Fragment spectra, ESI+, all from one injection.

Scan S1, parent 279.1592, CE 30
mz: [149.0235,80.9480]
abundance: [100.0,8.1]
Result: C16H23O4+; most likely C16H22O4 as [M+H]+. No structure assigned. (p = 0.77). Retention time: 0.3 min.
Annotated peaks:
  149.0235: C8H5O3+ loss of C8H18O
Possible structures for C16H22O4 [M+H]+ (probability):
  Dibutyl phthalate, CCCCOC(=O)c1ccccc1C(=O)OCCCC, p=0.41
  Octyl hydrogen phthalate, CCCCCCCCOC(=O)c1ccccc1C(=O)O, p=0.04
  Diisobutyl phthalate, CC(C)COC(=O)c1ccccc1C(=O)OCC(C)C, p=0.03
  none of these, p=0.52

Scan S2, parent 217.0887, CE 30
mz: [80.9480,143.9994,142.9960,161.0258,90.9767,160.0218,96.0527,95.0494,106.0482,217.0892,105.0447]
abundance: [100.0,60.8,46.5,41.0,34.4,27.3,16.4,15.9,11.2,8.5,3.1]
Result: Neutral losses: C4H8 to 161.0258. Small ions: 95.0494 C6H7O+. Retention time: 0.3 min.

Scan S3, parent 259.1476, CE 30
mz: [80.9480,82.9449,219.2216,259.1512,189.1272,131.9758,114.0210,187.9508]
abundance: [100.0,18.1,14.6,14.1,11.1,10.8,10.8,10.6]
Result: Best ion formula, uncertain: C12H23N2O2S+. This ion alone may not settle the call. Retention time: 0.3 min.

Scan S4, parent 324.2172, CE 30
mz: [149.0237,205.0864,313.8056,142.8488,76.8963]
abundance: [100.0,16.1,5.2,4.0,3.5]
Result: Tentatively Dipentyl phthalate, CCCCCOC(=O)c1ccccc1C(=O)OCCCCC or a related isomer (C18H26O4, [M+NH4]+). (p = 0.52). Retention time: 0.3 min.
Annotated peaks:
  149.0237: C8H5O3+ loss of C10H25NO
Possible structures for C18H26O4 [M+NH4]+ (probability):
  Dipentyl phthalate, CCCCCOC(=O)c1ccccc1C(=O)OCCCCC, p=0.10
  none of these, p=0.90

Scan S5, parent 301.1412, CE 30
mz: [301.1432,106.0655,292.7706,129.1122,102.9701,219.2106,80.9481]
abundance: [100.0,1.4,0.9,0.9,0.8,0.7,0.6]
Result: Composition C16H22NaO4+; not identified further. This ion alone may not settle the call. Retention time: 0.3 min.

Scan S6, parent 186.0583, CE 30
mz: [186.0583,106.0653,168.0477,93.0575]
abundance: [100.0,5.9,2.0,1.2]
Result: Best ion formula, uncertain: C8H12NO2S+. The call may need more than this one scan. (p = 0.72). Retention time: 0.3 min.
Annotated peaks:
  93.0575: C6H7N+•
  106.0653: C7H8N+ loss of CH4O2S
  168.0477: C8H10NOS+ loss of H2O
  186.0583: precursor

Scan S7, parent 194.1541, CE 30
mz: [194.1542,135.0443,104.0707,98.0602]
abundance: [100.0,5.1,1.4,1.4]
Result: Composition C12H20NO+; not identified further. This ion alone may not settle the call. Retention time: 0.3 min.

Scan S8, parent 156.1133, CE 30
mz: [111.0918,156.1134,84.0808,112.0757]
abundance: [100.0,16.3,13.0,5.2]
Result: C7H14N3O+; most likely C7H13N3O as [M+H]+. No structure assigned. (p = 0.71). Retention time: 0.4 min.
Annotated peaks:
  84.0808: C5H10N+ loss of C2H4N2O
  111.0918: C6H11N2+ loss of CH3NO
  112.0757: C6H10NO+ loss of CH4N2
  156.1134: precursor

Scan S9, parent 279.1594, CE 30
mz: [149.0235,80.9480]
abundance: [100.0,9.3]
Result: Tentatively Dibutyl phthalate, CCCCOC(=O)c1ccccc1C(=O)OCCCC or a related isomer (C16H22O4, [M+H]+). (p = 0.52). Retention time: 0.4 min.
Annotated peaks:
  149.0235: C8H5O3+ loss of C8H18O
Possible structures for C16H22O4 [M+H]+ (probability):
  Dibutyl phthalate, CCCCOC(=O)c1ccccc1C(=O)OCCCC, p=0.47
  Diisobutyl phthalate, CC(C)COC(=O)c1ccccc1C(=O)OCC(C)C, p=0.03
  none of these, p=0.50

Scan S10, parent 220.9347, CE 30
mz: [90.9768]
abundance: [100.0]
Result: Reads as inorganic or metal-containing ion. (p = 0.65). Retention time: 0.4 min.

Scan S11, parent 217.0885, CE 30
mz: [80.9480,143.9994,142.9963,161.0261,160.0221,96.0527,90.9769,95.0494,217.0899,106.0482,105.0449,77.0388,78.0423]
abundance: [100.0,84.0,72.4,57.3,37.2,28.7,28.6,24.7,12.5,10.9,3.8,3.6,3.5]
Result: Neutral losses: C4H8 to 161.0261. Small ions: 95.0494 C6H7O+. Retention time: 0.4 min.

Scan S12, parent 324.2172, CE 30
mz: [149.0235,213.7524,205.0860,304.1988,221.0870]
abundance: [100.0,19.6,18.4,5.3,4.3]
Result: Likely Dipentyl phthalate, CCCCCOC(=O)c1ccccc1C(=O)OCCCCC or a close isomer (C18H26O4, [M+NH4]+). (p = 0.82). Retention time: 0.4 min.
Annotated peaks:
  149.0235: C8H5O3+ loss of C10H25NO

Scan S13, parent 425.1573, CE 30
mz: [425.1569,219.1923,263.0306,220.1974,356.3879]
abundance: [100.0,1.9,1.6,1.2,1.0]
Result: Best ion formula, uncertain: C22H26NaO7+. A better scan would help confirm this. The spectrum may be mixed. Retention time: 0.4 min.

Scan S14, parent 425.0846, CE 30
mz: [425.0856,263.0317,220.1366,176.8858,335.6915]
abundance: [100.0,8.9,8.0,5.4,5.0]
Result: Best ion formula, uncertain: C20H18NaO9+. A better scan would help confirm this. Retention time: 0.4 min.

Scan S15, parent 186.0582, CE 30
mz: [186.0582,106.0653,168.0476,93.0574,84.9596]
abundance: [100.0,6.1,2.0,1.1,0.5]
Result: Best ion formula, uncertain: C8H12NO2S+. The call may need more than this one scan. (p = 0.71). Retention time: 0.4 min.
Annotated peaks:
  93.0574: C6H7N+•
  106.0653: C7H8N+ loss of CH4O2S
  168.0476: C8H10NOS+ loss of H2O
  186.0582: precursor

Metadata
Source: Arabidopsis thaliana
Instrument: Thermo Q Exactive HF hybrid Orbitrap
Material: plant tissue
Method: lipidomics, CSH C18, positive mode
Study: Arabidopsis Nit1 knockout metabolomics
